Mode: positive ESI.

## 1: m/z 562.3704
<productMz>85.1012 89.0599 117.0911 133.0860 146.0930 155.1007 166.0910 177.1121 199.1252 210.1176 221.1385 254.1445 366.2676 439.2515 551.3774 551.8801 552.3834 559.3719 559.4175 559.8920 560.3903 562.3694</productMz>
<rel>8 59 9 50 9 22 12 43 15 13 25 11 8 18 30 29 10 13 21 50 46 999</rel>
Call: Fragments with one fitting formula: 133.0860 C6H13O3+, 117.0911 C6H13O2+, 89.0599 C4H9O2+, 85.1012 C6H13+. Commonly read as 133.0860 (polyethylene glycol unit), 89.0599 (polyethylene glycol unit), though other structures fit. Eluted at 447 s.

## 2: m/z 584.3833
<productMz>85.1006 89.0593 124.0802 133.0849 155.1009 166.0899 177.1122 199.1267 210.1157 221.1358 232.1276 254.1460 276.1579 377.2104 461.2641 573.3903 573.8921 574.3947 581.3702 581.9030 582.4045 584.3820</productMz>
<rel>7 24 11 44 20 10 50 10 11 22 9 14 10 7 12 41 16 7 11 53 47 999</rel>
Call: Fragments with one fitting formula: 89.0593 C4H9O2+, 85.1006 C6H13+. Commonly read as 89.0593 (polyethylene glycol unit), though other structures fit. Eluted at 447 s.

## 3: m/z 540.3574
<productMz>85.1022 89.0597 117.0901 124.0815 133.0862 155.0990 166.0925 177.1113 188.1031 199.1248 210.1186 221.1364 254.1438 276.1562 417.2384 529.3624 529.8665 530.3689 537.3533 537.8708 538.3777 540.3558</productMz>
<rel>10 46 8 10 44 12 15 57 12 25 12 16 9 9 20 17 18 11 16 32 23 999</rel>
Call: Fragments with one fitting formula: 133.0862 C6H13O3+, 89.0597 C4H9O2+. Commonly read as 133.0862 (polyethylene glycol unit), 89.0597 (polyethylene glycol unit), though other structures fit. Eluted at 448 s.

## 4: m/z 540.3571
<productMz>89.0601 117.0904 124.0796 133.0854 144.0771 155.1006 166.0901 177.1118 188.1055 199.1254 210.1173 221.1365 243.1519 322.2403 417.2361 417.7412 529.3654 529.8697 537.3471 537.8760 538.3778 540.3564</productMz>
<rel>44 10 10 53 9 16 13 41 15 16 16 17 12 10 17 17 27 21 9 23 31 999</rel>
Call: Fragments with one fitting formula: 89.0601 C4H9O2+. Commonly read as 89.0601 (polyethylene glycol unit), though other structures fit. Eluted at 449 s.

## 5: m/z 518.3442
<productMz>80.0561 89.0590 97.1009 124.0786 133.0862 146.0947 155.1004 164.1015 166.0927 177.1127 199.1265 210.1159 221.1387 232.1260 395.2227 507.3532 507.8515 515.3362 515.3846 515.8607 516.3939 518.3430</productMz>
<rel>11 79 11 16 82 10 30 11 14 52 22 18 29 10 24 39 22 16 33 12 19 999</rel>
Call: Fragments with one fitting formula: 133.0862 C6H13O3+, 97.1009 C7H13+, 89.0590 C4H9O2+. Commonly read as 133.0862 (polyethylene glycol unit), 89.0590 (polyethylene glycol unit), though other structures fit. Eluted at 449 s.

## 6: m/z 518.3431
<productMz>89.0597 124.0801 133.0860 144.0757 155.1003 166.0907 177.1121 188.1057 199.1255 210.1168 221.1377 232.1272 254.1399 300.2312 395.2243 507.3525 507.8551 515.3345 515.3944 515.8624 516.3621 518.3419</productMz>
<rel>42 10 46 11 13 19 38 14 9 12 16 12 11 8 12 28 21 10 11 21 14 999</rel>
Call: Fragments with one fitting formula: 133.0860 C6H13O3+, 89.0597 C4H9O2+. Commonly read as 133.0860 (polyethylene glycol unit), 89.0597 (polyethylene glycol unit), though other structures fit. Eluted at 450 s.

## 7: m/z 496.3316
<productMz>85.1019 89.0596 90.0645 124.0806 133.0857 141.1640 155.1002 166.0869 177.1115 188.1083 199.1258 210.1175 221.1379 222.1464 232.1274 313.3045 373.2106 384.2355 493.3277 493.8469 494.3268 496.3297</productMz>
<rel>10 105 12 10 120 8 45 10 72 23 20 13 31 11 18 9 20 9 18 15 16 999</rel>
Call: Fragments with one fitting formula: 141.1640 C10H21+, 133.0857 C6H13O3+, 89.0596 C4H9O2+. Commonly read as 133.0857 (polyethylene glycol unit), 89.0596 (polyethylene glycol unit), though other structures fit. Eluted at 450 s.

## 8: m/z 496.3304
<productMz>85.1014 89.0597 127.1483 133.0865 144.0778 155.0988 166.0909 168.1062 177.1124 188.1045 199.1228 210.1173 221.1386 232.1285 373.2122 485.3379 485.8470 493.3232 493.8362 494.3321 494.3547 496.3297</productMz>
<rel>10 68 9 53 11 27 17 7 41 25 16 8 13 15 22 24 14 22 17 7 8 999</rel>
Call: Fragments with one fitting formula: 127.1483 C9H19+, 89.0597 C4H9O2+, 85.1014 C6H13+. Commonly read as 89.0597 (polyethylene glycol unit), though other structures fit. Eluted at 451 s.

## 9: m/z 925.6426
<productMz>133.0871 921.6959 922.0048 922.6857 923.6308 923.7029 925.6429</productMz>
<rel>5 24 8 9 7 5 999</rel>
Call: Tentative composition C46H94NaO16+. This ion alone may not settle the call. Eluted at 451 s.

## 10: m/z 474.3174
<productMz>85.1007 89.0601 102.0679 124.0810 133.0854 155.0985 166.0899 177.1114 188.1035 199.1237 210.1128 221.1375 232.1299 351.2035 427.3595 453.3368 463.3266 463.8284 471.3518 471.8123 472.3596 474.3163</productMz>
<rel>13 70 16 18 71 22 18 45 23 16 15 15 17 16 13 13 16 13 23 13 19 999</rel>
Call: Fragments with one fitting formula: 89.0601 C4H9O2+, 85.1007 C6H13+. Commonly read as 89.0601 (polyethylene glycol unit), though other structures fit. Eluted at 452 s.

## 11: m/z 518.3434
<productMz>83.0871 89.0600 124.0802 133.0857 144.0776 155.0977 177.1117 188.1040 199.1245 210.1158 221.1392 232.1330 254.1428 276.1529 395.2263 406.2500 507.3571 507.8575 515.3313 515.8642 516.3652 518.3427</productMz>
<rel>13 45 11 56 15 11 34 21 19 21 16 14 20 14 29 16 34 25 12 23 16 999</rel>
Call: Fragments with one fitting formula: 133.0857 C6H13O3+, 89.0600 C4H9O2+. Commonly read as 133.0857 (polyethylene glycol unit), 89.0600 (polyethylene glycol unit), though other structures fit. Eluted at 452 s.

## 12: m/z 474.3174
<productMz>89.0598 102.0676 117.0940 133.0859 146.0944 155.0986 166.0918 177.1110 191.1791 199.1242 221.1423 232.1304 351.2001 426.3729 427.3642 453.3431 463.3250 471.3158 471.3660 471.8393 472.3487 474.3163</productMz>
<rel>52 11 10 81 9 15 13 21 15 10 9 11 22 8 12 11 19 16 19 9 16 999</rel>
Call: Fragments with one fitting formula: 133.0859 C6H13O3+, 89.0598 C4H9O2+. Commonly read as 133.0859 (polyethylene glycol unit), 89.0598 (polyethylene glycol unit), though other structures fit. Eluted at 453 s.

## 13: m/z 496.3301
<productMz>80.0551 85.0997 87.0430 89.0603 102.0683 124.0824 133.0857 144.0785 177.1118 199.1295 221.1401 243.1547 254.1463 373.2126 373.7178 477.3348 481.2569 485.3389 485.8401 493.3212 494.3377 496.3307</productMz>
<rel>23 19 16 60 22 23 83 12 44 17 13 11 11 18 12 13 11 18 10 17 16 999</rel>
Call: Tentative composition C24H50NO7S+. Eluted at 453 s.
Peak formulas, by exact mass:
- 87.0430 = C4H7O2+
- 496.3307 = C24H50NO7S+ (precursor)

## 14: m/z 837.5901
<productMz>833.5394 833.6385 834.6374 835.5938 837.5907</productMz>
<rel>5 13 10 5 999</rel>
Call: Tentative composition C42H86NaO14+. This ion alone may not settle the call. Eluted at 453 s.

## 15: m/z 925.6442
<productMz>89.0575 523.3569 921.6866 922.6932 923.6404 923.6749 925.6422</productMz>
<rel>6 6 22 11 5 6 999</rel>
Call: Tentative composition C46H94NaO16+. This ion alone may not settle the call. Eluted at 453 s.
